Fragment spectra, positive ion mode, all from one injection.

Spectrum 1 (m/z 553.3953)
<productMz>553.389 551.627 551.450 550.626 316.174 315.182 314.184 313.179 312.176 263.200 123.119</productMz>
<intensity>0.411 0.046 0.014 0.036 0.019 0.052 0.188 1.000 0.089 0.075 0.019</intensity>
C30H58NaO5S+; most likely C30H58O5S as [M+Na]+. No structure assigned. Retention 6.3 min.
Structure candidates for C30H58O5S [M+Na]+, most likely first: Didodecyl 3,3'-sulphinylbispropionate, CCCCCCCCCCCCOC(=O)CC[S+]([O-])CCC(=O)OCCCCCCCCCCCC 0.37; something else 0.63
Peaks: 313.179: C15H30NaO3S+; 553.389: precursor

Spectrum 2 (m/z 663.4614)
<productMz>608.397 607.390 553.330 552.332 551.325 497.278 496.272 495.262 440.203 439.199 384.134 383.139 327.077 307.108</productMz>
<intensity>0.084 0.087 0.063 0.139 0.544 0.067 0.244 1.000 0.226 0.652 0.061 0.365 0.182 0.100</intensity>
Ion formula C42H64O4P+; adduct and structure open. A better scan would help confirm this. Retention 7.5 min.

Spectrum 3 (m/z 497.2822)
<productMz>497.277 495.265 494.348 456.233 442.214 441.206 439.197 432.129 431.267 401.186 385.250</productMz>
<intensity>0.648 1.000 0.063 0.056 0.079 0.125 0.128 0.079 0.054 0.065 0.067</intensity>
Ion formula C28H43NaO4P+; adduct and structure open. Another ion of the same compound would help confirm this. Retention 4.8 min.

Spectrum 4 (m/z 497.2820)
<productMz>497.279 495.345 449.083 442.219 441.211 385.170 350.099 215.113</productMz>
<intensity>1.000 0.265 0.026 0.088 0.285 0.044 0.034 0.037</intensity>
Ion formula C28H43NaO4P+; adduct and structure open. Another ion of the same compound would help confirm this. Retention 4.7 min.

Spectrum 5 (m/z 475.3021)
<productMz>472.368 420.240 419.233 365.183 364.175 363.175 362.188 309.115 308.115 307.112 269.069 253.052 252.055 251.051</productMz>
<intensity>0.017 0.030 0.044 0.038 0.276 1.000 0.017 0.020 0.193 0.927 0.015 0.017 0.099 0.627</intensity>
Best ion formula, uncertain: C28H44O4P+. A better scan would help confirm this. Retention 4.6 min.
Structure candidates for C28H43O4P [M+H]+, most likely first: bis(2,4-ditert-butylphenyl) hydrogen phosphate, CC(C)(C)c1ccc(OP(=O)(O)Oc2ccc(C(C)(C)C)cc2C(C)(C)C)c(C(C)(C)C)c1 0.36; something else 0.64
Peaks: 307.112: C16H20O4P+; 363.175: C20H28O4P+; 419.233: C24H36O4P+ (loss of C4H8)

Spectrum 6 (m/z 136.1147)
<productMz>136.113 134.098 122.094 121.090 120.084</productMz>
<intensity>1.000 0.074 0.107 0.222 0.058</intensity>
Ion formula C9H14N+; adduct and structure open. Retention 6.6 min.

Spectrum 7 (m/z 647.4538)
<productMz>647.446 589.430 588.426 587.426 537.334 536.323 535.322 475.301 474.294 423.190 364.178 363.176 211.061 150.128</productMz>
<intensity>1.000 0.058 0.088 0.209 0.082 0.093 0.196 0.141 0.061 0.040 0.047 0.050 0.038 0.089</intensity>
Best ion formula, uncertain: C36H64NaO8+. Retention 6.2 min.
Peaks: 363.176: C18H28NaO6+; 475.301: C26H44NaO6+; 535.322: C28H48NaO8+; 587.426: C34H60NaO6+ (loss of C2H4O2); 647.446: precursor

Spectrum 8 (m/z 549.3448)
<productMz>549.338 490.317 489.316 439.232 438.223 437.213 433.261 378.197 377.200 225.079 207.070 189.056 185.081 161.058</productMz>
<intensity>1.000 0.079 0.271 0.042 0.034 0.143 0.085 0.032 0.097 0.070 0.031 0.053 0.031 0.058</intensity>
C29H50NaO8+; most likely C29H50O8 as [M+Na]+. No structure assigned. Likely class: Carboxylic acids and derivatives. A better scan would help confirm this. Retention 4.9 min.
Peaks: 161.058: C8H10NaO2+; 189.056: C11H9O3+; 225.079: C11H13O5+; 433.261: C23H38NaO6+; 437.213: C21H34NaO8+; 489.316: C27H46NaO6+ (loss of C2H4O2); 549.338: precursor

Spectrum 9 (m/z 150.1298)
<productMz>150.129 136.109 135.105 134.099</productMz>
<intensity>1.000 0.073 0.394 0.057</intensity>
Best ion formula, uncertain: C10H16N+. A better scan would help confirm this. Retention 3.2 min.
Peaks: 134.099: C9H12N+ (loss of CH4); 150.129: precursor

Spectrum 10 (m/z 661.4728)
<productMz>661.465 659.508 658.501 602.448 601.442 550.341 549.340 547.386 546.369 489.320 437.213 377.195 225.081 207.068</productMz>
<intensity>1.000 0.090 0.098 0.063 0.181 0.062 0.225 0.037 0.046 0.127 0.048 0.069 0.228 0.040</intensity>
C37H66NaO8+; most likely C37H66O8 as [M+Na]+. No structure assigned. A better scan would help confirm this. Retention 6.4 min.
Peaks: 207.068: C11H11O4+; 377.195: C19H30NaO6+; 437.213: C21H34NaO8+; 489.320: C27H46NaO6+; 549.340: C29H50NaO8+; 601.442: C35H62NaO6+ (loss of C2H4O2); 661.465: precursor

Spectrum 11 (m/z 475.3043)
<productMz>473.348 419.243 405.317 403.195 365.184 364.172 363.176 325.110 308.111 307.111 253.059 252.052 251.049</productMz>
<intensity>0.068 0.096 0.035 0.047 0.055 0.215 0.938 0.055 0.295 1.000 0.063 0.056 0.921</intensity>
C28H44O4P+; most likely C28H43O4P as [M+H]+. No structure assigned. Likely class: Organic phosphoric acids and derivatives. A better scan would help confirm this. Retention 4.7 min.
Structure candidates for C28H43O4P [M+H]+, most likely first: bis(2,4-ditert-butylphenyl) hydrogen phosphate, CC(C)(C)c1ccc(OP(=O)(O)Oc2ccc(C(C)(C)C)cc2C(C)(C)C)c(C(C)(C)C)c1 0.47; something else 0.53
Peaks: 307.111: C16H20O4P+; 363.176: C20H28O4P+

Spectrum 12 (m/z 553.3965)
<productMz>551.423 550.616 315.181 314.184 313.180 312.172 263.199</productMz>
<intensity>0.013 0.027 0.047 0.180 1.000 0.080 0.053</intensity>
C30H58NaO5S+; most likely C30H58O5S as [M+Na]+. No structure assigned. Retention 6.2 min.
Structure candidates for C30H58O5S [M+Na]+, most likely first: Didodecyl 3,3'-sulphinylbispropionate, CCCCCCCCCCCCOC(=O)CC[S+]([O-])CCC(=O)OCCCCCCCCCCCC 0.37; something else 0.63
Peaks: 313.180: C15H30NaO3S+

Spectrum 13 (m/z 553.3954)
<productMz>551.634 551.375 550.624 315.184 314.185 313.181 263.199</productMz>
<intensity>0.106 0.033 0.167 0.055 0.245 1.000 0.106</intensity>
Best ion formula, uncertain: C30H58NaO5S+. A better scan would help confirm this. Retention 6.4 min.
Structure candidates for C30H58O5S [M+Na]+, most likely first: Didodecyl 3,3'-sulphinylbispropionate, CCCCCCCCCCCCOC(=O)CC[S+]([O-])CCC(=O)OCCCCCCCCCCCC 0.24; something else 0.76
Peaks: 263.199: C15H28NaO2+

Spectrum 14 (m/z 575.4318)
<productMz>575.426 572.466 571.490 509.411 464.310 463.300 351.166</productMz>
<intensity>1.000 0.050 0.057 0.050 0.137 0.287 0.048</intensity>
Best ion formula, uncertain: C33H60NaO6+. A better scan would help confirm this. Retention 6.7 min.

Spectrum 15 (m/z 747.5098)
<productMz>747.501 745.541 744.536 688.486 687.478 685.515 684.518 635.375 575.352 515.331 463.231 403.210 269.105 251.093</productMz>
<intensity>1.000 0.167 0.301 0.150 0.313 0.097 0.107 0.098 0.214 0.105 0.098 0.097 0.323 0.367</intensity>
Best ion formula, uncertain: C41H72NaO10+. Retention 6.2 min.
Peaks: 269.105: C13H17O6+; 463.231: C23H36NaO8+; 575.352: C31H52NaO8+; 635.375: C33H56NaO10+; 687.478: C39H68NaO8+ (loss of C2H4O2); 747.501: precursor

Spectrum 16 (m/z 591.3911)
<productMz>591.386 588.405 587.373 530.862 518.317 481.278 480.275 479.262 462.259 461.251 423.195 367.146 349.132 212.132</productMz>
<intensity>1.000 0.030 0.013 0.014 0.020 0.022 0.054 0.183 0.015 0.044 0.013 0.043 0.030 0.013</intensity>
Best ion formula, uncertain: C34H55O8+. Retention 5.2 min.
Structure candidates for C34H54O8 [M+H]+, most likely first: CCCCOC(=O)c1cc(C(=O)OCC(CC)CCCC)c(C(=O)OCC(CC)CCCC)cc1C(=O)OCCCC 0.07; 2,3,5-tris(2-ethylhexoxycarbonyl)benzoic acid, CCCCC(CC)COC(=O)c1cc(C(=O)O)c(C(=O)OCC(CC)CCCC)c(C(=O)OCC(CC)CCCC)c1 0.06; something else 0.87
Peaks: 349.132: C18H21O7+; 461.251: C26H37O7+; 479.262: C26H39O8+; 591.386: precursor

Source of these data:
Listed for the study as a whole: unidentified soil organisms, unidentified plant colonizing microorganisms
Mass spectrometer: micrOTOF-Q II
Preparation in this study: Swabs soaked in ethyl acetate used to sample plant surfaces and soil; extracts analysed by LC-MS on a micrOTOF-Q II.
Material: leaf swab
Extract: ethyl acetate
Study: Tomato Plant 3D Swabs with controls
